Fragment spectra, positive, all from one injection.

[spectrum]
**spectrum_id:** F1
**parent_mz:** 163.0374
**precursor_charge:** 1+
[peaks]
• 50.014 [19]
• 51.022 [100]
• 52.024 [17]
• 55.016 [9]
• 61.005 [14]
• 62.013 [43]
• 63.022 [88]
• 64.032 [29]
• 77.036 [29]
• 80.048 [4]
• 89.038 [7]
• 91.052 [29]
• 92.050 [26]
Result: Tentative composition C9H7O3+. Estimated probability 0.83. RT 1.5 min.
Assigned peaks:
  m/z 89.038 C7H5+
  m/z 63.022 C5H3+
  m/z 55.016 C3H3O+
  m/z 51.022 C4H3+

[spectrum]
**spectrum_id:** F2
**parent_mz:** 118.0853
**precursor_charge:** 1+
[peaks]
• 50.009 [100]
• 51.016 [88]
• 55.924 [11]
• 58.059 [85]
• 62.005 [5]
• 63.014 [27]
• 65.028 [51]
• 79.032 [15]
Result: Ion formula C5H12NO2+; adduct and structure open. A better scan would help confirm this. Some main peaks are unassigned, so the spectrum may be mixed. RT 1.5 min.

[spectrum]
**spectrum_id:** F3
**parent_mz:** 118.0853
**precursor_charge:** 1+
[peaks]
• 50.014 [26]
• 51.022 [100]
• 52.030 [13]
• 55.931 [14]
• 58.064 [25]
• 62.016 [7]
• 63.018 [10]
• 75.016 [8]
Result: Tentative composition C5H12NO2+. Class: Carboxylic acids and derivatives. Estimated probability 0.67. RT 1.5 min.
Assigned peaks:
  m/z 58.064 C3H8N+
  m/z 51.022 C4H3+

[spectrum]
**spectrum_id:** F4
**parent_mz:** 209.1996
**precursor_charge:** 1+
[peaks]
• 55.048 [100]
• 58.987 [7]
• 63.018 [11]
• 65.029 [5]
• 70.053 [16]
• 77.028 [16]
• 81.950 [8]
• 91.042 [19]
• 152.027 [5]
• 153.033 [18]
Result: Tentative composition C13H25N2+. A better scan would help confirm this. Some main peaks are unassigned, so the spectrum may be mixed. RT 1.6 min.

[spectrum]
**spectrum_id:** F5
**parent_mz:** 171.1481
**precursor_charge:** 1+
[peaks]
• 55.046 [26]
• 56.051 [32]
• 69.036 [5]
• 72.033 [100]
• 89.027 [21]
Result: Tentative composition C9H19N2O+. A better scan would help confirm this. Estimated probability 0.71. RT 1.6 min.
Assigned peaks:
  m/z 56.051 C3H6N+

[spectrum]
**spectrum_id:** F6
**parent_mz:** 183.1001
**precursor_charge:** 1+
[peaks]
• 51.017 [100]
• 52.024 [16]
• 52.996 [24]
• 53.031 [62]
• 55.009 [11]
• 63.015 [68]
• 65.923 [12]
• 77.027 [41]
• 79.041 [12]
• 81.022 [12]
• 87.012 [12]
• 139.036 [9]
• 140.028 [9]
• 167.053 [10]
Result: Tentative composition C10H15O3+. A better scan would help confirm this. Some main peaks are unassigned, so the spectrum may be mixed. RT 1.6 min.

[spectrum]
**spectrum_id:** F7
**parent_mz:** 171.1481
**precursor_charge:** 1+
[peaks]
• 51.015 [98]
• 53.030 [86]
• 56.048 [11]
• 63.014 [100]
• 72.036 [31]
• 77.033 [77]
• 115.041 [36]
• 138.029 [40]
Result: Ion formula C9H19N2O+; adduct and structure open. A better scan would help confirm this. Some main peaks are unassigned, so the spectrum may be mixed. RT 1.6 min.

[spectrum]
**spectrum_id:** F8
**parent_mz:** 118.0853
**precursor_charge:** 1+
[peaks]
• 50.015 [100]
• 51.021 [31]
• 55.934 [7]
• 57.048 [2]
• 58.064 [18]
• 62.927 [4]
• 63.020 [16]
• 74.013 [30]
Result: Tentative composition C5H12NO2+. Estimated probability 0.67. RT 1.7 min.
Assigned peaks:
  m/z 58.064 C3H8N+
  m/z 51.021 C4H3+

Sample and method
Source: Antarctic bacteria
MS platform: Agilent QTOF
Treatment: lipopolysaccharide (LPS)
Medium: CGA
Data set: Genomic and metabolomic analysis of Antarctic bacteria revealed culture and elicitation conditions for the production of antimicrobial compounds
Tags: Metabolome, Antarctic, Bacteria
Accession: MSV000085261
